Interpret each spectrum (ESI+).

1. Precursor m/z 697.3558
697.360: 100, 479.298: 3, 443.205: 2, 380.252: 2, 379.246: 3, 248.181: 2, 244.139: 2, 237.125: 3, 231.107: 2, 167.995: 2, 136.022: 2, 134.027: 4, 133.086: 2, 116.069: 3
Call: Likely formula C30H58O16 ([M+Na]+, ion C30H58NaO16+). This ion alone may not settle the call. Eluted at 5.2 min.
Fragment ions: 133.086 C6H13O3+ | 443.205 C18H35O12+ | 479.298 C27H43O7+ | 697.360 precursor

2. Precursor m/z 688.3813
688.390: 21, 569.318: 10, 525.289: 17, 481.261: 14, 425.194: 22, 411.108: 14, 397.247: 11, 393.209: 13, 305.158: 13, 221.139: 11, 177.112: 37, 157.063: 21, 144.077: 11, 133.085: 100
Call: Ranked ion formulas (unconfirmed): C41H54NO8+ 0.17. Eluted at 6.0 min.

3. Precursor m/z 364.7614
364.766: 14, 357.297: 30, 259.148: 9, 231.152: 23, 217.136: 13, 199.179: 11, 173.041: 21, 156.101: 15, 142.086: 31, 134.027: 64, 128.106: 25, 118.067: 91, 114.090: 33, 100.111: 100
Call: Low-mass fragments fit 100.111 C6H14N+. Eluted at 5.6 min.

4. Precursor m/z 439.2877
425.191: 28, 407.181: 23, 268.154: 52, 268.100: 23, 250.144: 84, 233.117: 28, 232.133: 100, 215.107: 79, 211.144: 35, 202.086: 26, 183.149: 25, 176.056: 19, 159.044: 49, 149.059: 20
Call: Tentative composition C22H39N4O5+. Eluted at 5.2 min.
Fragment ions: 149.059 C9H9O2+ | 159.044 C10H7O2+ | 176.056 C6H10NO5+ | 183.149 C10H19N2O+ | 202.086 C12H12NO2+ | 211.144 C11H19N2O2+ | 215.107 C14H15O2+ | 232.133 C14H18NO2+ | 233.117 C14H17O3+ | 250.144 C14H20NO3+ | 268.154 C14H22NO4+

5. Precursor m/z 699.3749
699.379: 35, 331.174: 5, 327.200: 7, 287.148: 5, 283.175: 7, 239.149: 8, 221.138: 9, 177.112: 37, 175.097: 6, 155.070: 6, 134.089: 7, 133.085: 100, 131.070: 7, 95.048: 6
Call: Ranked ion formulas (unconfirmed): C32H59O16+ 0.33. Eluted at 6.0 min.

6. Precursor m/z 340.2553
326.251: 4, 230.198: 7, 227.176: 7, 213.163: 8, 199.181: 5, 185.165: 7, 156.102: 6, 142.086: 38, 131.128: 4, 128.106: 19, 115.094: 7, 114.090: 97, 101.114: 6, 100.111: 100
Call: Low-mass fragments fit 100.111 C6H14N+. Ranked ion formulas (unconfirmed): C18H34N3O3+ 0.17. Eluted at 5.2 min.

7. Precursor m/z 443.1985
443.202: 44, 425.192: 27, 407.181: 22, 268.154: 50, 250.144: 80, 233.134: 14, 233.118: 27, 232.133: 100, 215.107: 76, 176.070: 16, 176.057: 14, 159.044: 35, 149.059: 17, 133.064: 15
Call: Likely Amicoumacin B, CC(C)CC(NC(=O)C(O)C(O)C(N)CC(=O)O)C(O)Cc1cccc(O)c1C(=O)O (C20H30N2O9, [M+H]+). Likely class: Carboxylic acids and derivatives. Eluted at 5.1 min.
Fragment ions: 133.064 C9H9O+ | 149.059 C9H9O2+ | 159.044 C10H7O2+ | 176.070 C10H10NO2+ | 215.107 C14H15O2+ | 232.133 C14H18NO2+ | 233.118 C14H17O3+ | 250.144 C14H20NO3+ | 268.154 C14H22NO4+ (piece *NC(CC(C)C)C(O)Cc1cccc(O)c1C(=O)O) | 407.181 C20H27N2O7+ loss of 2 H2O | 425.192 C20H29N2O8+ loss of H2O | 443.202 precursor
Ranked candidates for C20H30N2O9 [M+H]+: Amicoumacin B, CC(C)CC(NC(=O)C(O)C(O)C(N)CC(=O)O)C(O)Cc1cccc(O)c1C(=O)O, p=0.74 | other, p=0.26

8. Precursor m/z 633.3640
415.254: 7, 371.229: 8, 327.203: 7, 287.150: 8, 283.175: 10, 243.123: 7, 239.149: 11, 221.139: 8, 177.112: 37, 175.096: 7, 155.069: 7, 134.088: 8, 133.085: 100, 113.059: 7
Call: Tentative composition C28H57O15+. This scan alone may not settle the call. Eluted at 5.9 min.
Fragment ions: 113.059 C6H9O2+ | 133.085 C6H13O3+ | 155.069 C8H11O3+ | 175.096 C8H15O4+ | 177.112 C8H17O4+ | 221.139 C10H21O5+ | 239.149 C10H23O6+ | 243.123 C12H19O5+ | 283.175 C12H27O7+ | 287.150 C14H23O6+ | 327.203 C14H31O8+ | 371.229 C16H35O9+ | 415.254 C18H39O10+
Ranked candidates for C28H56O15 [M+H]+: COC(=O)CCOCCOCCOCCOCCOCCOCCOCCOCCOCCOCCOCCOCCO, p=0.27 | CC(=O)OCCOCCOCCOCCOCCOCCOCCOCCOCCOCCOCCOCCOCCO, p=0.07 | other, p=0.66

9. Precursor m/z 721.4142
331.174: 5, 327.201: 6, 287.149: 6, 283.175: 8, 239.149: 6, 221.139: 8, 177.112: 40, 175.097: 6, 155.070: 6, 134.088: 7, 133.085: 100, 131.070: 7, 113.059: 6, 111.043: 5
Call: Ranked ion formulas (unconfirmed): C39H61O12+ 0.15. Eluted at 6.0 min.

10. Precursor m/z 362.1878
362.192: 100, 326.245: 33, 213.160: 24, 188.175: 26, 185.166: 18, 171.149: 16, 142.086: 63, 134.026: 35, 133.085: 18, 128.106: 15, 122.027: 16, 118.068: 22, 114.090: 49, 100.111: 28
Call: Low-mass fragments fit 100.111 C6H14N+. Eluted at 5.3 min.

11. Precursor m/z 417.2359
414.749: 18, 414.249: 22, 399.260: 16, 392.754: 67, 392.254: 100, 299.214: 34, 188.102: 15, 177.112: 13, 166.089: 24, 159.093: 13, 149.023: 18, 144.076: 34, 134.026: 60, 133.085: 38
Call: Likely formula C23H32N2O5 ([M+H]+, ion C23H33N2O5+). Much of the strong signal is not assigned to this ion. Eluted at 5.6 min.

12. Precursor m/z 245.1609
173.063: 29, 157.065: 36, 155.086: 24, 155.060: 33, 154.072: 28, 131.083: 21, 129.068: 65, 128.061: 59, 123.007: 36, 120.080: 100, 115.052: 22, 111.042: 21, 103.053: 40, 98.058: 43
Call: No annotation. Eluted at 5.6 min.

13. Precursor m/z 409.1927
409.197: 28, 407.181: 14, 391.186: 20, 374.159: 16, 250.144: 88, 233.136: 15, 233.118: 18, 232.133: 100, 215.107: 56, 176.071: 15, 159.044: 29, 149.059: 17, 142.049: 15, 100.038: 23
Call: Likely formula C20H28N2O7 ([M+H]+, ion C20H29N2O7+). Eluted at 5.9 min.
Fragment ions: 100.038 C4H6NO2+ | 142.049 C6H8NO3+ | 149.059 C9H9O2+ | 159.044 C10H7O2+ | 176.071 C10H10NO2+ | 215.107 C14H15O2+ | 232.133 C14H18NO2+ | 233.118 C14H17O3+ | 250.144 C14H20NO3+ | 374.159 C20H24NO6+ loss of H2O + NH3 | 391.186 C20H27N2O6+ loss of H2O | 409.197 precursor
Ranked candidates: Bacillcoumacin B, CC(=O)NCC(O)C(O)C(=O)NC(CC(C)C)C1Cc2cccc(O)c2C(=O)O1 as [M+H]+, p=0.06 | Bacillcoumacin D, CC(C)CC(NC(=O)C(O)C1CCC(=O)O1)C1Cc2cccc(O)c2C(=O)O1 as [M+NH4]+, p=0.04 | other, p=0.90

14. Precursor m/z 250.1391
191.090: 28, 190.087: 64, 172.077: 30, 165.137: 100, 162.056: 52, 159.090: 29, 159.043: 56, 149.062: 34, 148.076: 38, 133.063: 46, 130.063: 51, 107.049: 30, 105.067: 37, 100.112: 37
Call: The ion is C14H20NO3+. This scan alone may not settle the call. Eluted at 5.8 min.

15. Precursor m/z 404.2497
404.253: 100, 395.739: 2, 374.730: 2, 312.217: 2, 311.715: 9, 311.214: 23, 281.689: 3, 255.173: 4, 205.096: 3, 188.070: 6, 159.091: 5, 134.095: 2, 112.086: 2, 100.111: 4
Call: Low-mass fragments fit 100.111 C6H14N+. Eluted at 6.1 min.

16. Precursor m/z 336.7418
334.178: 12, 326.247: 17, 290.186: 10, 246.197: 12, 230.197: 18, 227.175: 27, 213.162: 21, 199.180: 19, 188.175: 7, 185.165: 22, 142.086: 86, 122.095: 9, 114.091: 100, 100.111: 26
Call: Low-mass fragments fit 100.111 C6H14N+. Eluted at 5.1 min.

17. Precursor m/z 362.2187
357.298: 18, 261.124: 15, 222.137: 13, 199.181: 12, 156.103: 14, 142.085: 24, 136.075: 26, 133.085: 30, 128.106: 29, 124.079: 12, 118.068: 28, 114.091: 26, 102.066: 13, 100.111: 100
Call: Low-mass fragments fit 156.103 C8H14NO2+, 100.111 C6H14N+. Eluted at 5.4 min.

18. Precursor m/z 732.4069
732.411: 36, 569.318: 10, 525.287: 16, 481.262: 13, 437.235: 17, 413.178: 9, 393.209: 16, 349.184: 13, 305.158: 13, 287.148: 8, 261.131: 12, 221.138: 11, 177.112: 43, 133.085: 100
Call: Ranked ion formulas (unconfirmed): C43H58NO9+ 0.09. Eluted at 6.1 min.

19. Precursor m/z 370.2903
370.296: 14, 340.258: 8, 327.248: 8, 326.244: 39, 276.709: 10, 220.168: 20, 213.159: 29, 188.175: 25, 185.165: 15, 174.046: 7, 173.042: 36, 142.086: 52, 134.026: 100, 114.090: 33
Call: Tentative composition C21H40NO4+. This scan alone may not settle the call. Eluted at 5.5 min.

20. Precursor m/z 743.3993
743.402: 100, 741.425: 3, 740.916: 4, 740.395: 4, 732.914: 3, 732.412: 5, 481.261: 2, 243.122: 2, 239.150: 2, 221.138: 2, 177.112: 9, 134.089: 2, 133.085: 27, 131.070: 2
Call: Ranked ion formulas (unconfirmed): C34H63O17+ 0.09. Eluted at 6.0 min.

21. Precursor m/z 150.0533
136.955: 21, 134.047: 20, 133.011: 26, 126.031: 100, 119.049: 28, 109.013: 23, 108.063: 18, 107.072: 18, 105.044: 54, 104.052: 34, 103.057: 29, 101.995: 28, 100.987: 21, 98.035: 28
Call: Tentative composition C8H8NO2+. Much of the strong signal is not assigned to this ion. Eluted at 5.1 min.

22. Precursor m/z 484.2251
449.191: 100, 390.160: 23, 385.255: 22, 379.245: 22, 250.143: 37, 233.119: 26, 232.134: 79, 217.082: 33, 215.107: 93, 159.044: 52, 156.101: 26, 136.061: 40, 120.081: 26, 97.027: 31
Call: Likely formula C22H30N2O9 ([M+NH4]+, ion C22H34N3O9+). Eluted at 5.4 min.
Fragment ions: 97.027 C5H5O2+ | 120.081 C8H10N+ | 136.061 C4H10NO4+ | 156.101 C8H14NO2+ | 159.044 C10H7O2+ | 215.107 C14H15O2+ | 232.134 C14H18NO2+ | 250.143 C14H20NO3+ | 449.191 C22H29N2O8+ loss of H2O + NH3

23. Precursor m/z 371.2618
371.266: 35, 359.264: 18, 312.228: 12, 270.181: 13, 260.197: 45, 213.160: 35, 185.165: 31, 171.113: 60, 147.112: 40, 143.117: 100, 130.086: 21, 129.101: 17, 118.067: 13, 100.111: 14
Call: Low-mass fragments fit 100.111 C6H14N+. Ranked ion formulas (unconfirmed): C18H35N4O4+ 0.12. Eluted at 5.8 min.

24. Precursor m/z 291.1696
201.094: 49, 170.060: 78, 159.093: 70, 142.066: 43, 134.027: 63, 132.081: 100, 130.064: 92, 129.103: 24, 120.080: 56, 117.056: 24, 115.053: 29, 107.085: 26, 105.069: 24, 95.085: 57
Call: Likely formula C16H22N2O3 ([M+H]+, ion C16H23N2O3+). This scan alone may not settle the call. Eluted at 5.1 min.
Fragment ions: 95.085 C7H11+ | 105.069 C8H9+ | 107.085 C8H11+ | 115.053 C9H7+ | 120.080 C8H10N+ | 129.103 C6H13N2O+ | 130.064 C9H8N+ | 132.081 C9H10N+

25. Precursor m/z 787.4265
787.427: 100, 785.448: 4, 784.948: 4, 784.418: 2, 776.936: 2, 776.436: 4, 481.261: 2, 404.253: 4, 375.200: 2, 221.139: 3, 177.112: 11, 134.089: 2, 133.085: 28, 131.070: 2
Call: Tentative composition C36H67O18+. Eluted at 6.1 min.
Fragment ions: 131.070 C6H11O3+ | 133.085 C6H13O3+ | 177.112 C8H17O4+ | 221.139 C10H21O5+ | 375.200 C18H31O8+ | 481.261 C22H41O11+ | 787.427 precursor

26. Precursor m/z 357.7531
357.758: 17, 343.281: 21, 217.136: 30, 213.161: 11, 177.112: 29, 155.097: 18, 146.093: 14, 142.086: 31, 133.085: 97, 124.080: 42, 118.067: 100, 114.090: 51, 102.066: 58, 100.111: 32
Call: Low-mass fragments fit 100.111 C6H14N+. Eluted at 5.4 min.

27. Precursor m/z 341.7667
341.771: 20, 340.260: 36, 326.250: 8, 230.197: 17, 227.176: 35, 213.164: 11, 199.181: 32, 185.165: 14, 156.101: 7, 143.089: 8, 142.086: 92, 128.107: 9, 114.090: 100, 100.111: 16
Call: Low-mass fragments fit 100.111 C6H14N+. Eluted at 5.1 min.

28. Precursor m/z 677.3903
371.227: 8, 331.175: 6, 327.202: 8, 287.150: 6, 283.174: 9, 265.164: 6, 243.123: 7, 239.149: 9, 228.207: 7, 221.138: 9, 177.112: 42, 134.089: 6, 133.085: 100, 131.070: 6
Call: Ranked ion formulas (unconfirmed): C30H61O16+ 0.13. Eluted at 6.0 min.

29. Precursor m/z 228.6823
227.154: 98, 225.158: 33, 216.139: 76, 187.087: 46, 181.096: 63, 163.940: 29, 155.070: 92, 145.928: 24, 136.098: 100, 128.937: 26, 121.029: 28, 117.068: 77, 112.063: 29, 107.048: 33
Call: No annotation. Eluted at 5.0 min.

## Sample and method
Organism or sample type: Photorhabdus or Xenorhabdus
MS platform: impact
Preparation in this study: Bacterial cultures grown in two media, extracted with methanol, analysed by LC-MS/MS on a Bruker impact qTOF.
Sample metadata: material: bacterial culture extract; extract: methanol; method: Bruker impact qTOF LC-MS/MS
Study: PhotoXeno Thai screen
